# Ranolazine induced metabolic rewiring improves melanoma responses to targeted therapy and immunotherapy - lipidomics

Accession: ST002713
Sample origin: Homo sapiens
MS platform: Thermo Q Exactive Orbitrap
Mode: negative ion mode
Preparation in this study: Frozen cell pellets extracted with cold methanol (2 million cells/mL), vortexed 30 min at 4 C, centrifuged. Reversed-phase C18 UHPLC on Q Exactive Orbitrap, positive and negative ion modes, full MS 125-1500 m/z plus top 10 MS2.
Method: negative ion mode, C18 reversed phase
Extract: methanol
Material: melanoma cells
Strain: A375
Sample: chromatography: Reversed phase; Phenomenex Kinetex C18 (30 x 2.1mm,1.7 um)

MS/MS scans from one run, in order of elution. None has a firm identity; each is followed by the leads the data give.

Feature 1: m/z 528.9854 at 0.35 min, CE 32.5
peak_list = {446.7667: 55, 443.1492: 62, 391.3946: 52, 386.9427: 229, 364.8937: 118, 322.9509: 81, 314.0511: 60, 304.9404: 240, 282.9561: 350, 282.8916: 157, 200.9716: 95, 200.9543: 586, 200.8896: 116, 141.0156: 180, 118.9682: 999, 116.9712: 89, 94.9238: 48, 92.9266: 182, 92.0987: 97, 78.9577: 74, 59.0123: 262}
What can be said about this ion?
Likely inorganic or metal-containing ion. The spectrum may be mixed.

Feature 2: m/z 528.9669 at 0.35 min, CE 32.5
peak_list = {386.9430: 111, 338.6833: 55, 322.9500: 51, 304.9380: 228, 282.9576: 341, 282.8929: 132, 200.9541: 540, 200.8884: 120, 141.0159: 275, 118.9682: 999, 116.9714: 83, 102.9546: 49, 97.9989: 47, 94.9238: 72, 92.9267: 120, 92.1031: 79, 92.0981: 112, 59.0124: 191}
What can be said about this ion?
Likely inorganic or metal-containing ion. The spectrum may be mixed.

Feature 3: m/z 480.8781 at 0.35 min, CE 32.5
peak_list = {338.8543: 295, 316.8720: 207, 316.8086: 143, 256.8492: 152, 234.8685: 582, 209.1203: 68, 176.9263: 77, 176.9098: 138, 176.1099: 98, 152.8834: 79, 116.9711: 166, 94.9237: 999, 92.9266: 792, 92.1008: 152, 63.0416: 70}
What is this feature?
Likely inorganic or metal-containing ion. The spectrum may be mixed.

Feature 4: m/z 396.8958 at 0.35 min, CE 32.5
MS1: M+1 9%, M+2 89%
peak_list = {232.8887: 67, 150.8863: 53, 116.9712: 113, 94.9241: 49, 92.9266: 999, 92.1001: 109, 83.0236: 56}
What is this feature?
Likely inorganic or metal-containing ion.

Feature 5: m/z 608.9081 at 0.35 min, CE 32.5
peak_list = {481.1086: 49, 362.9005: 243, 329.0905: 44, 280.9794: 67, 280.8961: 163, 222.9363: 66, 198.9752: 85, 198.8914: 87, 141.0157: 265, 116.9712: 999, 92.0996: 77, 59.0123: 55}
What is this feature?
Likely inorganic or metal-containing ion. The spectrum may be mixed.

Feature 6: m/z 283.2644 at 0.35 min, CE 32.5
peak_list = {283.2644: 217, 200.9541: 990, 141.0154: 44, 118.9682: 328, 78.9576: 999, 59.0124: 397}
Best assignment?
Ion C18H35O2-, likely [M-H]- of C18H36O2; structure open. Some main peaks are unassigned, so the spectrum may be mixed. The spectrum may be mixed.

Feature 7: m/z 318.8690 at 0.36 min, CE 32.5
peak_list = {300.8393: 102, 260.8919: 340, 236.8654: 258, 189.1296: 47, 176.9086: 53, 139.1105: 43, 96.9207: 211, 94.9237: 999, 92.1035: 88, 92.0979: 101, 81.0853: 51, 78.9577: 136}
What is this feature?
Likely inorganic or metal-containing ion. The spectrum may be mixed.

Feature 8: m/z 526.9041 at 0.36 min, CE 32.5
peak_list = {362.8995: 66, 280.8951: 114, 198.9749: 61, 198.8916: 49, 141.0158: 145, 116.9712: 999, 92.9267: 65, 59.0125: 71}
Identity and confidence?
Likely inorganic or metal-containing ion. The spectrum may be mixed.

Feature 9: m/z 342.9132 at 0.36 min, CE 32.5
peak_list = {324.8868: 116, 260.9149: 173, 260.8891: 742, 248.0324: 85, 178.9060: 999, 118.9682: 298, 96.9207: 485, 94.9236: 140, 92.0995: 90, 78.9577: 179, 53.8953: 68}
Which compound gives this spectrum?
Likely inorganic or metal-containing ion.

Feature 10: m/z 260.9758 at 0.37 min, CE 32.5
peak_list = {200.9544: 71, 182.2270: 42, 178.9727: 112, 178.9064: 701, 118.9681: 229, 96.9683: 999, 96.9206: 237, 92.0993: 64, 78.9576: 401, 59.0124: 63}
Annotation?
Likely inorganic or metal-containing ion. The spectrum may be mixed.

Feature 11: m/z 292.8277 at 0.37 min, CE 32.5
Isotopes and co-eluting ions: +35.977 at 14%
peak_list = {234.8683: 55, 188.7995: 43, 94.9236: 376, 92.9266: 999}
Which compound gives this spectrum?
Likely inorganic or metal-containing ion.

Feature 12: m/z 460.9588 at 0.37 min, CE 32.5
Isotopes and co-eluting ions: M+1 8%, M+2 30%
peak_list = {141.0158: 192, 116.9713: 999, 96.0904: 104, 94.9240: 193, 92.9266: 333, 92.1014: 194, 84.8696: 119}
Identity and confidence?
Likely inorganic or metal-containing ion.

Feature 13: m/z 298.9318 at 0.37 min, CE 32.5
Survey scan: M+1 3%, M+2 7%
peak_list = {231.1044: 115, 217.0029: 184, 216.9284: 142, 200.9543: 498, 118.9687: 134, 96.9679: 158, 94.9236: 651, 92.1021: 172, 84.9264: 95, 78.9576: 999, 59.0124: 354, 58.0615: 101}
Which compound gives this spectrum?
Likely inorganic or metal-containing ion.

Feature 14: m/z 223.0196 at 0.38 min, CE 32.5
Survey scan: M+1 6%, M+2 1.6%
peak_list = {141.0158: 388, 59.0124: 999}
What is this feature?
Reads as salt cluster ion (C6H9O6Na2-).

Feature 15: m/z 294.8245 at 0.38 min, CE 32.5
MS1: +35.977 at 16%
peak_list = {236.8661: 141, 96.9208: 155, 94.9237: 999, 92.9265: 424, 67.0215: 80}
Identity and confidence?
Likely inorganic or metal-containing ion.

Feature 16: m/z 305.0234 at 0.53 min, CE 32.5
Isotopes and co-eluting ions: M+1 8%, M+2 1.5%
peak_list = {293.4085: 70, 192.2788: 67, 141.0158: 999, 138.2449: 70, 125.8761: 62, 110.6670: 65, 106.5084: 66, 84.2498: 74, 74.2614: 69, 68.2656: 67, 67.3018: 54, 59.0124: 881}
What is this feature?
Reads as salt cluster ion (C8H12O8Na3-). This scan alone may not settle the call.
